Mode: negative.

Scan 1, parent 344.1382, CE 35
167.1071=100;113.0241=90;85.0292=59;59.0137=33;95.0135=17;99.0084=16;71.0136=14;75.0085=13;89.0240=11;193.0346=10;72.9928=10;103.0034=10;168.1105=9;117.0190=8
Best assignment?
Low-mass fragments fit 167.1071 C10H15O2-, 117.0190 C4H5O4-, 113.0241 C5H5O3-, 103.0034 C3H3O4-, 99.0084 C4H3O3-, 95.0135 C5H3O2-, 89.0240 C3H5O3-, 85.0292 C4H5O2-, 75.0085 C2H3O3-, 72.9928 C2HO3-, 71.0136 C3H3O2-, 59.0137 C2H3O2-. Ranked ion formulas (unconfirmed): C12H28NO6P2-, score 0.10. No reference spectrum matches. RT 442 s.

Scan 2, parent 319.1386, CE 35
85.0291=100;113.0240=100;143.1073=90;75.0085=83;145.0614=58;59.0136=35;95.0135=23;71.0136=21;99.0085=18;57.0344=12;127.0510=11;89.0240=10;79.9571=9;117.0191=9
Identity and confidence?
[M-H]- of C14H24O8; a weak lead is Valproic acid acyl-glucuronide, CCCC(CCC)C(=O)OC1OC(C(=O)O)C(O)C(O)C1O or something close to it. Class: Organooxygen compounds. Confidence 0.51. RT 444 s.
Annotated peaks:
  m/z 143.1073 C8H15O2-
  m/z 117.0191 C4H5O4-
  m/z 113.0240 C5H5O3-
  m/z 99.0085 C4H3O3-
  m/z 95.0135 C5H3O2-
  m/z 89.0240 C3H5O3-
  m/z 85.0291 C4H5O2-
  m/z 75.0085 C2H3O3-
  m/z 71.0136 C3H3O2-
  m/z 59.0136 C2H3O2-
  m/z 57.0344 C3H5O-
Chance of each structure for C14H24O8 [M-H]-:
  Valproic acid acyl-glucuronide, CCCC(CCC)C(=O)OC1OC(C(=O)O)C(O)C(O)C1O (26%)
  Octanoylglucuronide, CCCCCCCC(=O)OC1OC(C(=O)O)C(O)C(O)C1O (5%)
  something else (69%)

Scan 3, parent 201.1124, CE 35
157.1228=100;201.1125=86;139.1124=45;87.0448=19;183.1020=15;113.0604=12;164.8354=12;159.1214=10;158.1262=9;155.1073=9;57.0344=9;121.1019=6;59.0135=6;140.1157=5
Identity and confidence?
Best ion formula, uncertain: C10H17O4-. The call may need more than this one scan. Confidence 0.84. RT 445 s.
Annotated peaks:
  m/z 201.1125 C10H17O4- precursor
  m/z 183.1020 C10H15O3- loss of H2O
  m/z 157.1228 C9H17O2- loss of CO2
  m/z 155.1073 C9H15O2- loss of CH2O2
  m/z 139.1124 C9H15O- loss of CH2O3
  m/z 121.1019 C9H13- loss of CH4O4
  m/z 113.0604 C6H9O2- loss of C4H8O2
  m/z 87.0448 C4H7O2-
  m/z 59.0135 C2H3O2-
  m/z 57.0344 C3H5O-

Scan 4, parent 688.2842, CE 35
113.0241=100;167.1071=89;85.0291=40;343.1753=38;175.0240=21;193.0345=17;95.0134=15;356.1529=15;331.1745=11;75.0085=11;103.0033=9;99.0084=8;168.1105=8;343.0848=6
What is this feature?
Low-mass fragments fit 113.0241 C5H5O3-, 103.0033 C3H3O4-, 99.0084 C4H3O3-, 95.0134 C5H3O2-, 85.0291 C4H5O2-, 75.0085 C2H3O3-. Ranked ion formulas (unconfirmed): C37H42N3O10-, score 0.12. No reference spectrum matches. RT 445 s.

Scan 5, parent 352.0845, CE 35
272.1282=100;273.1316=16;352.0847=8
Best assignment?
Ion C16H18NO6S-, likely [M-H]- of C16H19NO6S; structure open. Confidence 0.79. RT 446 s.
Annotated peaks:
  m/z 352.0847 C16H18NO6S- precursor
  m/z 272.1282 C16H18NO3- loss of SO3

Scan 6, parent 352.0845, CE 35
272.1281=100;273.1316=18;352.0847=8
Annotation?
Ion C16H18NO6S-, likely [M-H]- of C16H19NO6S; structure open. Confidence 0.79. RT 447 s.
Annotated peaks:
  m/z 352.0847 C16H18NO6S- precursor
  m/z 272.1281 C16H18NO3- loss of SO3

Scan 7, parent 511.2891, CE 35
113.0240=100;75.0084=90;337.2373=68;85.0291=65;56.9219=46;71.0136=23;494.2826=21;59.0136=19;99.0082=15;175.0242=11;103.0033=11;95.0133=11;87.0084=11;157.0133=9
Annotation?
Ion C27H43O9-, likely [M-H]- of C27H44O9; structure open. Confidence 0.76. RT 448 s.
Annotated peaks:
  m/z 337.2373 C20H33O4-
  m/z 175.0242 C6H7O6-
  m/z 157.0133 C6H5O5-
  m/z 113.0240 C5H5O3-
  m/z 103.0033 C3H3O4-
  m/z 99.0082 C4H3O3-
  m/z 95.0133 C5H3O2-
  m/z 87.0084 C3H3O3-
  m/z 85.0291 C4H5O2-
  m/z 75.0084 C2H3O3-
  m/z 71.0136 C3H3O2-
  m/z 59.0136 C2H3O2-
Chance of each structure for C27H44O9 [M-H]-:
  CC12CCC(O)CC1CCC1C2CCC2(C)C(C(CO)OC3OC(C(=O)O)C(O)C(O)C3O)CCC12 (9%)
  CC(O)C1CCC2C3CC(OC4OC(C(=O)O)C(O)C(O)C4O)C4CC(O)CCC4(C)C3CCC12C (3%)
  something else (88%)

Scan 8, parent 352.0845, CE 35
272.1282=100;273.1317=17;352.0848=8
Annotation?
Ion C16H18NO6S-, likely [M-H]- of C16H19NO6S; structure open. Confidence 0.79. RT 448 s.
Annotated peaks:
  m/z 352.0848 C16H18NO6S- precursor
  m/z 272.1282 C16H18NO3- loss of SO3

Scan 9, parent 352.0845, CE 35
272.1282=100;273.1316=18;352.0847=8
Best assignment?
Ion C16H18NO6S-, likely [M-H]- of C16H19NO6S; structure open. Confidence 0.79. RT 449 s.
Annotated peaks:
  m/z 352.0847 C16H18NO6S- precursor
  m/z 272.1282 C16H18NO3- loss of SO3

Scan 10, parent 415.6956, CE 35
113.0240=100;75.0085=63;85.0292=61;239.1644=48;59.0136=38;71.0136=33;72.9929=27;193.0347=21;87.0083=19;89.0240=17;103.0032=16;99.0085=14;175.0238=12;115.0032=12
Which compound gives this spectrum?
Low-mass fragments fit 115.0032 C4H3O4-, 113.0240 C5H5O3-, 103.0032 C3H3O4-, 99.0085 C4H3O3-, 89.0240 C3H5O3-, 87.0083 C3H3O3-, 85.0292 C4H5O2-, 75.0085 C2H3O3-, 72.9929 C2HO3-, 71.0136 C3H3O2-, 59.0136 C2H3O2-. No confident formula. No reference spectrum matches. RT 452 s.

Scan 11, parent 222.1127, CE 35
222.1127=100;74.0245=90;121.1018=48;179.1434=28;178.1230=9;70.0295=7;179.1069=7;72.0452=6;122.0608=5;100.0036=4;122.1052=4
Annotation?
A weak lead: FA 10:3 amide of glycine, C12H17NO3, [M-H]-. Confidence 0.57. RT 452 s.
Annotated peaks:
  m/z 222.1127 C12H16NO3- precursor
  m/z 179.1069 C11H15O2- loss of HNCO
  m/z 178.1230 C11H16NO- loss of CO2
  m/z 122.0608 C7H8NO-
  m/z 121.1018 C9H13-
  m/z 100.0036 C3H2NO3-
  m/z 74.0245 C2H4NO2-
  m/z 72.0452 C3H6NO-
  m/z 70.0295 C3H4NO-

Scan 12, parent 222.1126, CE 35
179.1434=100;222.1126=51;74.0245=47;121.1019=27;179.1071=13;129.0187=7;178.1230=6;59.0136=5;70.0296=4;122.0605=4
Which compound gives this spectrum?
Composition C12H16NO3-; not identified further. RT 454 s.

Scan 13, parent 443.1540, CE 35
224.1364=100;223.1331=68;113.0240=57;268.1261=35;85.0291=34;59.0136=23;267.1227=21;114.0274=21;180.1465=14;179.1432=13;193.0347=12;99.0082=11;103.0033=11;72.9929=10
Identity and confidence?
Ion C20H27O11-, likely [M-H]- of C20H28O11; structure open. Confidence 0.98. RT 454 s.
Annotated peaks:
  m/z 267.1227 C14H19O5-
  m/z 223.1331 C13H19O3-
  m/z 193.0347 C6H9O7-
  m/z 179.1432 C12H19O-
  m/z 113.0240 C5H5O3-
  m/z 103.0033 C3H3O4-
  m/z 99.0082 C4H3O3-
  m/z 85.0291 C4H5O2-
  m/z 72.9929 C2HO3-
  m/z 59.0136 C2H3O2-
Chance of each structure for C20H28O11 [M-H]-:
  CC12CCC(C(=O)OC3OC(C(=O)O)C(O)C(O)C3O)C(CCC(=O)O)C1CCC2=O (10%)
  CCCCCc1oc(CCC(=O)OC2OC(C(=O)O)C(O)C(O)C2O)c(C(=O)O)c1C (in silico) (3%)
  something else (87%)

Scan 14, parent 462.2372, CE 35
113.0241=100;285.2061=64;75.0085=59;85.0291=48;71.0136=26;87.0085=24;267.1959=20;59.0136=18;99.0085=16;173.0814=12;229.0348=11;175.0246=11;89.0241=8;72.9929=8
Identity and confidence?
Ranked ion formulas (unconfirmed): C18H42NO8P2-, score 0.56. If C18H42NO8P2-: main product ions: 285.2061 C16H29O4-, 267.1959 C16H27O3-, 173.0814 C8H13O4-, 113.0241 C5H5O3-, 99.0085 C4H3O3-, 89.0241 C3H5O3-, 87.0085 C3H3O3-, 85.0291 C4H5O2-, 75.0085 C2H3O3-, 72.9929 C2HO3-, 71.0136 C3H3O2-, 59.0136 C2H3O2-. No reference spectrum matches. RT 455 s.

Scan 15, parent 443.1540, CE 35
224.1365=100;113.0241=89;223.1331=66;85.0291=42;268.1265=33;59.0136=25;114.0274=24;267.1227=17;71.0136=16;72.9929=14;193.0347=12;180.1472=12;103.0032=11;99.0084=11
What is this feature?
Ion C20H27O11-, likely [M-H]- of C20H28O11; structure open. Confidence 0.98. RT 455 s.
Annotated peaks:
  m/z 267.1227 C14H19O5-
  m/z 223.1331 C13H19O3-
  m/z 193.0347 C6H9O7-
  m/z 113.0241 C5H5O3-
  m/z 103.0032 C3H3O4-
  m/z 99.0084 C4H3O3-
  m/z 85.0291 C4H5O2-
  m/z 72.9929 C2HO3-
  m/z 71.0136 C3H3O2-
  m/z 59.0136 C2H3O2-
Chance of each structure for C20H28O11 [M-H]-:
  CC12CCC(C(=O)OC3OC(C(=O)O)C(O)C(O)C3O)C(CCC(=O)O)C1CCC2=O (10%)
  CCCCCc1oc(CCC(=O)OC2OC(C(=O)O)C(O)C(O)C2O)c(C(=O)O)c1C (in silico) (3%)
  something else (87%)

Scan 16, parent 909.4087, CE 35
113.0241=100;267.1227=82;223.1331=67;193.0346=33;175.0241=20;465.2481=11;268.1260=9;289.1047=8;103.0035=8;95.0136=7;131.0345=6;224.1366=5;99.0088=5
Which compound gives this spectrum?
Low-mass fragments fit 131.0345 C5H7O4-, 113.0241 C5H5O3-, 103.0035 C3H3O4-, 95.0136 C5H3O2-. No confident formula. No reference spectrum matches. RT 455 s.

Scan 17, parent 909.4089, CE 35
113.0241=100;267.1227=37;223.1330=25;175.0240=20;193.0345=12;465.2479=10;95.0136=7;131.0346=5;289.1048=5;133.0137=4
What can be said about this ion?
Low-mass fragments fit 131.0346 C5H7O4-, 113.0241 C5H5O3-, 95.0136 C5H3O2-. No confident formula. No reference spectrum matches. RT 457 s.

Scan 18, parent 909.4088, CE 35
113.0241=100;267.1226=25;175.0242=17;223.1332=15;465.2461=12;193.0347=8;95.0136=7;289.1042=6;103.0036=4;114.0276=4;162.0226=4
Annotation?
Low-mass fragments fit 113.0241 C5H5O3-, 95.0136 C5H3O2-. No confident formula. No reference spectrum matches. RT 458 s.

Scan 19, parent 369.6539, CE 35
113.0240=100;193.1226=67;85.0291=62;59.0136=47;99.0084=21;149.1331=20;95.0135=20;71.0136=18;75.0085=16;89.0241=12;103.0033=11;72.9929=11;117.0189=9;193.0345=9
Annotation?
Low-mass fragments fit 149.1331 C11H17-, 117.0189 C4H5O4-, 113.0240 C5H5O3-, 103.0033 C3H3O4-, 99.0084 C4H3O3-, 95.0135 C5H3O2-, 89.0241 C3H5O3-, 85.0291 C4H5O2-, 75.0085 C2H3O3-, 72.9929 C2HO3-, 71.0136 C3H3O2-, 59.0136 C2H3O2-. No confident formula. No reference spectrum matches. RT 458 s.

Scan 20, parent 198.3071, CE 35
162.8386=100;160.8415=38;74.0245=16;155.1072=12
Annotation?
No confident formula. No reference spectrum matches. RT 460 s.

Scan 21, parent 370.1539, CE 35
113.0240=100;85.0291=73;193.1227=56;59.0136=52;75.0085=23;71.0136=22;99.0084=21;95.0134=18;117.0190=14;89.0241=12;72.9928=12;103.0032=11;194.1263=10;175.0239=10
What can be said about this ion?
Low-mass fragments fit 117.0190 C4H5O4-, 113.0240 C5H5O3-, 103.0032 C3H3O4-, 99.0084 C4H3O3-, 95.0134 C5H3O2-, 89.0241 C3H5O3-, 85.0291 C4H5O2-, 75.0085 C2H3O3-, 72.9928 C2HO3-, 71.0136 C3H3O2-, 59.0136 C2H3O2-. Ranked ion formulas (unconfirmed): C14H30NO6P2-, score 0.47. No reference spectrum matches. RT 460 s.

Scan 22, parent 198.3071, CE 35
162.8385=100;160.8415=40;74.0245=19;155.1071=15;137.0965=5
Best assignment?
No confident formula. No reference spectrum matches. RT 461 s.

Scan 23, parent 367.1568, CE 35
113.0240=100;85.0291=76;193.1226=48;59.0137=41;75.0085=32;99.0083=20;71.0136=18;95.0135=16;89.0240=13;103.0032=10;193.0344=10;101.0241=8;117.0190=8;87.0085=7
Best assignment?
[M-H]- of C19H28O5S; best candidate, uncertain: dehydroepiandrosterone sulfate, CC12CCC3C(CC=C4CC(OS(=O)(=O)O)CCC43C)C1CCC2=O. Class: Steroids and steroid derivatives. This scan alone may not settle the call. Confidence 0.66. The spectrum may be mixed. RT 461 s.
Annotated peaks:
  m/z 193.1226 C12H17O2-
  m/z 117.0190 C4H5O4-
  m/z 113.0240 C5H5O3-
  m/z 103.0032 C3H3O4-
  m/z 101.0241 C4H5O3-
  m/z 99.0083 C4H3O3-
  m/z 95.0135 C5H3O2-
  m/z 89.0240 C3H5O3-
  m/z 87.0085 C3H3O3-
  m/z 85.0291 C4H5O2-
  m/z 75.0085 C2H3O3-
  m/z 71.0136 C3H3O2-
  m/z 59.0137 C2H3O2-
Chance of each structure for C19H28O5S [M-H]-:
  dehydroepiandrosterone sulfate, CC12CCC3C(CC=C4CC(OS(=O)(=O)O)CCC43C)C1CCC2=O (66%)
  CC1CC2C(CC=C3CC(OS(=O)(=O)O)CCC32C)C2CCC(=O)C12 (5%)
  CC12CCCCC1=CCC1C2CCC2(COS(=O)(=O)O)C(=O)CCC12 (3%)
  something else (26%)

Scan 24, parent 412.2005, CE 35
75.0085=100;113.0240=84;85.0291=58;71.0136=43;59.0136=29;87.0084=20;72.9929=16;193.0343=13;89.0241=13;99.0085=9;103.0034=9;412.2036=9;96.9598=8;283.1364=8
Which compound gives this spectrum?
Ranked ion formulas (unconfirmed): C17H34NO8S-, score 0.57. If C17H34NO8S-: fragment formulas: 283.1364 C15H23O3S-, 193.0343 C6H9O7-, 113.0240 C5H5O3-, 103.0034 C3H3O4-, 99.0085 C4H3O3-, 96.9598 HO4S-, 89.0241 C3H5O3-, 87.0084 C3H3O3-, 85.0291 C4H5O2-, 75.0085 C2H3O3-, 72.9929 C2HO3-, 71.0136 C3H3O2-, 59.0136 C2H3O2-. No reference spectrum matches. RT 461 s.

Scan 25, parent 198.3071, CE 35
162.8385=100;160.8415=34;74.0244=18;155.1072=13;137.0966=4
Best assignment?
No confident formula. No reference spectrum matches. RT 462 s.

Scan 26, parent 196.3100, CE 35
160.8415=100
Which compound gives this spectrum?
Likely inorganic or metal-containing ion. This scan alone may not settle the call. Confidence 0.77. RT 462 s.

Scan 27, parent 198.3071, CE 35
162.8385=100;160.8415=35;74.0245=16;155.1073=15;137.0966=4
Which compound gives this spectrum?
No confident formula. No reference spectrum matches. RT 463 s.

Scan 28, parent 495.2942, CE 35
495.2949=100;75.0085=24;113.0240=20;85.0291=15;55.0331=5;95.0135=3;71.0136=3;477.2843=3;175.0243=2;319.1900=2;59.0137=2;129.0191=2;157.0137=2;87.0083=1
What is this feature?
[M-H]- of C27H44O8; a weak lead is Pregnanediol glucuronide, CC(O)C1CCC2C3CCC4CC(OC5OC(C(=O)O)C(O)C(O)C5O)CCC4(C)C3CCC12C or something close to it. Class: Steroids and steroid derivatives. Confidence 0.59. RT 464 s.
Annotated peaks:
  m/z 495.2949 C27H43O8- precursor
  m/z 477.2843 C27H41O7- loss of H2O
  m/z 319.1900 C19H27O4-
  m/z 175.0243 C6H7O6-
  m/z 157.0137 C6H5O5-
  m/z 129.0191 C5H5O4-
  m/z 113.0240 C5H5O3-
  m/z 95.0135 C5H3O2-
  m/z 87.0083 C3H3O3-
  m/z 85.0291 C4H5O2-
  m/z 75.0085 C2H3O3-
  m/z 71.0136 C3H3O2-
  m/z 59.0137 C2H3O2-
Chance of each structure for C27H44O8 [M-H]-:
  Pregnanediol glucuronide, CC(O)C1CCC2C3CCC4CC(OC5OC(C(=O)O)C(O)C(O)C5O)CCC4(C)C3CCC12C (59%)
  CCC1CCC2C3CCC4CC(O)(OC5OC(C(=O)O)C(O)C(O)C5O)CCC4(C)C3CCC12C (6%)
  CC1CC2CC(OC3OC(C(=O)O)C(O)C(O)C3O)CCC2(C)C2CCC3(C)C(CCC3(C)O)C12 (6%)
  CC(O)C1CCC2C3CCC4CC(OC5C(O)OC(C(=O)O)C(O)C5O)CCC4(C)C3CCC12C (3%)
  something else (26%)

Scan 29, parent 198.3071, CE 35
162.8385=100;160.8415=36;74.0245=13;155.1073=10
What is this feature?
No confident formula. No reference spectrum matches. RT 464 s.

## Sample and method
Instrument: Thermo Orbitrap Exploris 480
Run type: pooled QC
Sample metadata: sample source: Solvent Mixture; chromatography: Reversed phase; ACQUITY UPLC HSS C18 (100 x 2.1mm,1.8um); material: Urine
Title: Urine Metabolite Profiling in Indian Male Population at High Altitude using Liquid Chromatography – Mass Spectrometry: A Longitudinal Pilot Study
